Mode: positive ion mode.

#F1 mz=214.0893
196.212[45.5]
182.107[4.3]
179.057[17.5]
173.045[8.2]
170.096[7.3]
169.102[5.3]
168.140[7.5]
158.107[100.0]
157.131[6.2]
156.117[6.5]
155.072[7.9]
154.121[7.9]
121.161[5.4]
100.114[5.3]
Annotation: Low-mass fragments fit 100.114 C6H14N+. Formula: undetermined. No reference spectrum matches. Retention time: 2.9 min.

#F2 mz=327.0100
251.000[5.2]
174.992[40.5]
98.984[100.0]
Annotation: Tentative composition C9H19Cl3O4P+. Retention time: 3.9 min.
Structure candidates for C9H18Cl3O4P [M+H]+, most likely first: Tris(2-chloropropyl) phosphate, CC(Cl)COP(=O)(OCC(C)Cl)OCC(C)Cl (39%); Tris(1-chloro-2-propyl)phosphate, CC(CCl)OP(=O)(OC(C)CCl)OC(C)CCl (17%); bis(1-chloropropan-2-yl) 2-chloropropyl phosphate, CC(Cl)COP(=O)(OC(C)CCl)OC(C)CCl (6%); 1-chloropropan-2-yl bis(2-chloropropyl) phosphate, CC(Cl)COP(=O)(OCC(C)Cl)OC(C)CCl (4%); Tris(3-chloropropyl) phosphate, O=P(OCCCCl)(OCCCCl)OCCCCl (4%); none of these (30%)

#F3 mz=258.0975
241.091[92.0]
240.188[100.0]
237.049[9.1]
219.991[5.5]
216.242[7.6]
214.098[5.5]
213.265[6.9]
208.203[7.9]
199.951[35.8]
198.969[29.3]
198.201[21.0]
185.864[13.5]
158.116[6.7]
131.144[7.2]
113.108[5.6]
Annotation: Formula: undetermined. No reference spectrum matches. Retention time: 3.4 min.

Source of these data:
Instrument: LTQ Velos ETD
Sample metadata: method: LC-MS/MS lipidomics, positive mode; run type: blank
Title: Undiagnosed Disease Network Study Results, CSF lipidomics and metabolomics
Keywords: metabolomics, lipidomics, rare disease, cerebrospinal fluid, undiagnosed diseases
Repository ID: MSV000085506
